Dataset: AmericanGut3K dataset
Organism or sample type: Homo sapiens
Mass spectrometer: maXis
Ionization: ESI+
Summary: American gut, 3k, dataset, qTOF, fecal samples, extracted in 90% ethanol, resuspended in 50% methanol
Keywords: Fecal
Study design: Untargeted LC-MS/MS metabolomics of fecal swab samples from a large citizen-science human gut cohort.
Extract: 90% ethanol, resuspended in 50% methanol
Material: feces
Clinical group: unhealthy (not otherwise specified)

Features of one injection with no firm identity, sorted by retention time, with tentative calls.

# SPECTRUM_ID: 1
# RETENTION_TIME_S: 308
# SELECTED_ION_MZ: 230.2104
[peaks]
90.0545 <1.3> = C3H8NO2+ / 150.9250 <1.8>
171.1111 <1.0> / 184.1992 <1.5>
185.2097 <1.6> / 193.1967 <2.1>
200.1184 <1.2> / 202.2155 <22.8> = C12H28NO+
203.2180 <4.9> / 205.9691 <1.4>
207.9650 <1.6> / 212.1979 <7.6>
212.2362 <1.1> / 230.2102 <100.0> = C13H28NO2+ (precursor)
END
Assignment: C13H28NO2+; most likely C13H27NO2 as [M+H]+. No structure assigned. This scan alone may not settle the call.
Possible structures for C13H27NO2 [M+H]+ (probability): 12-(methylamino)dodecanoic acid, CNCCCCCCCCCCCC(=O)O 0.07; 11-(ethylamino)undecanoic acid, CCNCCCCCCCCCCC(=O)O 0.03; none of these 0.90

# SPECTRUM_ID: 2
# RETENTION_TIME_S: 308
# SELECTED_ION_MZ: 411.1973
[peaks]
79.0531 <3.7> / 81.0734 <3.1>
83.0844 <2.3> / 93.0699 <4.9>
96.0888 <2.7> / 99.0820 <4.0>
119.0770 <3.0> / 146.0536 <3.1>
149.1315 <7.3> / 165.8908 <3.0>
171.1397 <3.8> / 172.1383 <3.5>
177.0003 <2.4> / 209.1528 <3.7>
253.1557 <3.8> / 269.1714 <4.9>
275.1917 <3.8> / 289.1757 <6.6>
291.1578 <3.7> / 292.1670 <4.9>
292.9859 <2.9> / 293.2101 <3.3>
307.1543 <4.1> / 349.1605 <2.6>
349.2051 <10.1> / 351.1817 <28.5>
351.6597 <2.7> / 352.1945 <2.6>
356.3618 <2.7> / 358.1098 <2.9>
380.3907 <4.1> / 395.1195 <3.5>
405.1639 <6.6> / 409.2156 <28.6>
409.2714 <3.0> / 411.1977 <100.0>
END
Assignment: The ion is C19H32NaO8+. This scan alone may not settle the call.

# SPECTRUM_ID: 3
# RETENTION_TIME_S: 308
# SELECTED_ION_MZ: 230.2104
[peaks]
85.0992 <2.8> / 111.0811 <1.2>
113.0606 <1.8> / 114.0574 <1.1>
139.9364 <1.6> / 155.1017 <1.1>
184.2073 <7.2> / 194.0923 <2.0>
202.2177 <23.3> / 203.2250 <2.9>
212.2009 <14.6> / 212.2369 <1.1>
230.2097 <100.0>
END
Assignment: The ion is C13H28NO2+. This scan alone may not settle the call.

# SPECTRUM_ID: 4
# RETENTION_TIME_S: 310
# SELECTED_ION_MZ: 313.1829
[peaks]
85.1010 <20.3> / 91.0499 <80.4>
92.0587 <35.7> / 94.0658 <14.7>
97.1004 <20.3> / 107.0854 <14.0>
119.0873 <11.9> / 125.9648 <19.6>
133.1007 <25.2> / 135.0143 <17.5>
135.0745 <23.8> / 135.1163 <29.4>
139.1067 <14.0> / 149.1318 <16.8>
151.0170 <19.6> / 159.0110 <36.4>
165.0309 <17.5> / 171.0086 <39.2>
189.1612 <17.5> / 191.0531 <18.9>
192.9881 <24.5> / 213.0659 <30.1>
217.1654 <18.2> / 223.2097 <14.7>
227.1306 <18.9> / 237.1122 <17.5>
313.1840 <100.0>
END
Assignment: Best ion formula, uncertain: C17H29O3S+. This scan alone may not settle the call. Much of the strong signal is not assigned to this ion.

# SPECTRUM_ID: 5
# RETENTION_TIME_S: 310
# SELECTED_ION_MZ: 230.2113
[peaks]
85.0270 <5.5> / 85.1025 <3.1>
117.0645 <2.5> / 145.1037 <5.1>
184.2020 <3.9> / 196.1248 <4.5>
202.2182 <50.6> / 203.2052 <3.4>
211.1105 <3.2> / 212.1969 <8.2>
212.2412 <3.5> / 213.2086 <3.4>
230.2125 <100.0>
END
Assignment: The ion is C13H28NO2+. This scan alone may not settle the call.

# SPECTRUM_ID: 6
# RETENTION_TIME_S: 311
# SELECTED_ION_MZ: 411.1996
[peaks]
79.0524 <2.0> / 81.0681 <1.9>
83.0859 <2.4> = C6H11+ / 93.0715 <2.0>
95.0892 <2.6> / 119.0834 <4.8>
121.0993 <1.6> / 149.1327 <14.9> = C11H17+
150.1338 <2.7> / 289.1761 <1.6> = C16H26NaO3+
291.1560 <1.5> = C15H24NaO4+ / 349.1962 <5.3> = C18H30NaO5+
350.2027 <3.3> / 351.1803 <12.5> = C19H27O6+
352.1759 <2.4> / 387.1440 <2.1>
409.2188 <35.4> / 411.1977 <100.0> = C19H32NaO8+ (precursor)
END
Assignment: C19H32NaO8+; most likely C19H32O8 as [M+Na]+. No structure assigned.

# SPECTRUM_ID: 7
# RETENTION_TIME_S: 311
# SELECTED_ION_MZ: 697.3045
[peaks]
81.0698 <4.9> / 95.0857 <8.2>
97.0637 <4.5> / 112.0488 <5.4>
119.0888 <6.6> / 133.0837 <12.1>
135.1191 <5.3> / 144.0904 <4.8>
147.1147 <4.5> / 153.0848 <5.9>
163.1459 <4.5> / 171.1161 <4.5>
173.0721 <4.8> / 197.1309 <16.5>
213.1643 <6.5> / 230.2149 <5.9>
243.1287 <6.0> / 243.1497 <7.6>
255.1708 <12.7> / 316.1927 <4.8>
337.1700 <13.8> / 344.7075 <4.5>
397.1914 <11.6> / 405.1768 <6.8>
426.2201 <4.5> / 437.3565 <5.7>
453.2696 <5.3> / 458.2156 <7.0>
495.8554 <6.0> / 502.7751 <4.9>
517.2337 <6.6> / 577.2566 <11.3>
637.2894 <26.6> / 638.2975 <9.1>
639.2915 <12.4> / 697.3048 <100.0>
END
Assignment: Best ion formula, uncertain: C32H50NaO15+. This scan alone may not settle the call.

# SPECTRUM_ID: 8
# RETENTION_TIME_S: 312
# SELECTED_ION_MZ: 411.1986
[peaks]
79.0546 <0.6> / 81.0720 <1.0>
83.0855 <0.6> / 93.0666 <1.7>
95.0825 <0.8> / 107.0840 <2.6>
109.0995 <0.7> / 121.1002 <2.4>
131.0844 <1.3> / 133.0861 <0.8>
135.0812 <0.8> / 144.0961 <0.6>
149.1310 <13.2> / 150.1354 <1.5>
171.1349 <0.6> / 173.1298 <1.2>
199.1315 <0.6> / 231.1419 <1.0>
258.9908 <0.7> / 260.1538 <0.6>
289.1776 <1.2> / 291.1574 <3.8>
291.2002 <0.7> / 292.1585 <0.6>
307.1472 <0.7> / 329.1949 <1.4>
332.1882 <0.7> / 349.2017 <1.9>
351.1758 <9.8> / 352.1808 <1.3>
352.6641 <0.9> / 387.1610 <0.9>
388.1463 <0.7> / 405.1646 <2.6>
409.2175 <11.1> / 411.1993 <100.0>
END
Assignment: The ion is C19H32NaO8+. This scan alone may not settle the call.
